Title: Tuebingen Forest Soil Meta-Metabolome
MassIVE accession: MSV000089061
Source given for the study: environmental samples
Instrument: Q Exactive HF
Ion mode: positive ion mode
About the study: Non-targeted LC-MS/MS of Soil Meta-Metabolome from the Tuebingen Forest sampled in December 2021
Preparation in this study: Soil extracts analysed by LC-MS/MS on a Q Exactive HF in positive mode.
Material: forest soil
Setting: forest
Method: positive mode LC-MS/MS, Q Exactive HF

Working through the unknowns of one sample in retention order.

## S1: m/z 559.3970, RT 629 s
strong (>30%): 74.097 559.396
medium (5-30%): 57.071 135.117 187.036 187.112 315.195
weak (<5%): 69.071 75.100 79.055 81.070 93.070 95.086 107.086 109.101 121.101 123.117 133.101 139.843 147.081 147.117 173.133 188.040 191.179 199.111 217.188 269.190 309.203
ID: Best ion formula, uncertain: C29H60KO7+. Another ion of the same compound would help confirm this.

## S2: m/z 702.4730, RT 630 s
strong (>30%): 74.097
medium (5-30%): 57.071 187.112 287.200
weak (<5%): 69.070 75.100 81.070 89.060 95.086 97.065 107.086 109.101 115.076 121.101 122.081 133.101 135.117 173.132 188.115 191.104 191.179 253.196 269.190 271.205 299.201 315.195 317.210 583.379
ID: By mass alone: 74.097 C4H12N+. Tentative formulas, best first: C44H64NO6+ 0.44.

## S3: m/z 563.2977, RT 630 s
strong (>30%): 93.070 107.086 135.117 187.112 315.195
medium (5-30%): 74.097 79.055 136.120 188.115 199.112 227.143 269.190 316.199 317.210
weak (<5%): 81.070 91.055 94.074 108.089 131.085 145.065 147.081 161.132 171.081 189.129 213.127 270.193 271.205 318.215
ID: By mass alone: 107.086 C8H11+, 93.070 C7H9+, 79.055 C6H7+, 74.097 C4H12N+.

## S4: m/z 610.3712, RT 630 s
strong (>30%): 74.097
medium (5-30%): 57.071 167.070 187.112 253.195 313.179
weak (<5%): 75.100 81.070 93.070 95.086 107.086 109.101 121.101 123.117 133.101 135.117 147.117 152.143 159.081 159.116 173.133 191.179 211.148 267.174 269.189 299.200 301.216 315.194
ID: Tentative formulas, best first: C29H57NO10P+ 0.66; C34H53NNaO7+ 0.08. Top candidate: [M+H]+ of C29H56NO10P. Under C29H57NO10P+: main product ions: 313.179 C20H25O3+, 253.195 C19H25+, 187.112 C13H15O+, 167.070 C9H11O3+, 107.086 C8H11+, 95.086 C7H11+, 93.070 C7H9+, 81.070 C6H9+, 74.097 C4H12N+, 57.071 C4H9+.

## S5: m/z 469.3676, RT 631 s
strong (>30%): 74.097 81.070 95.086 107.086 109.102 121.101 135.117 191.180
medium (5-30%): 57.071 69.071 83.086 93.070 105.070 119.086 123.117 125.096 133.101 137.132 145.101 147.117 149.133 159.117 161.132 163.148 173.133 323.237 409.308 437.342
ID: The ion is C31H49O3+.
Peak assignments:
437.342 C30H45O2+ (loss of CH4O)
323.237 C23H31O+ (loss of C8H18O2)
191.180 C14H23+
163.148 C12H19+
161.132 C12H17+
149.133 C11H17+
137.132 C10H17+
125.096 C8H13O+
119.086 C9H11+
109.102 C8H13+
107.086 C8H11+
105.070 C8H9+
95.086 C7H11+
93.070 C7H9+
83.086 C6H11+
81.070 C6H9+
69.071 C5H9+
57.071 C4H9+

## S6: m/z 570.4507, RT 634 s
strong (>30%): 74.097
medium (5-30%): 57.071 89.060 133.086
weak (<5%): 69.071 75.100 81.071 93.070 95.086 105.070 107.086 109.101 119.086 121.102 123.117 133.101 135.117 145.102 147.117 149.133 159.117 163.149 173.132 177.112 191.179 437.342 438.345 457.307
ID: Tentative formulas, best first: C36H60NO4+ 0.72. Under C36H60NO4+: peaks explained: 191.179 C14H23+, 57.071 C4H9+.

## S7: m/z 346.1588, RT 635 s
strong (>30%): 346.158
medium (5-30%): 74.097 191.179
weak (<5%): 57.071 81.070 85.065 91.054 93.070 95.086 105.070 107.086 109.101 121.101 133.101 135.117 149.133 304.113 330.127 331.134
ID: Precursor loses C3H6 to 304.113. By mass alone: 149.133 C11H17+, 109.101 C8H13+, 107.086 C8H11+, 105.070 C8H9+, 95.086 C7H11+, 93.070 C7H9+, 91.054 C7H7+, 85.065 C5H9O+, 81.070 C6H9+, 74.097 C4H12N+.

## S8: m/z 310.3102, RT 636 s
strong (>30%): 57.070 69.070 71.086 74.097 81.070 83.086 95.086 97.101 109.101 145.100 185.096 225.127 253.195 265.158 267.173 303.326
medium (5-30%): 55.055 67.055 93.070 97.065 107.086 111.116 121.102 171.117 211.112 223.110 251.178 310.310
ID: Best ion formula, uncertain: C20H40NO+.
Peak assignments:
310.310 C20H40NO+ (precursor)
111.116 C8H15+ (loss of C12H25NO)
109.101 C8H13+
107.086 C8H11+
97.101 C7H13+
97.065 C6H9O+
95.086 C7H11+
93.070 C7H9+
83.086 C6H11+
81.070 C6H9+
74.097 C4H12N+
71.086 C5H11+
69.070 C5H9+
67.055 C5H7+
57.070 C4H9+
55.055 C4H7+
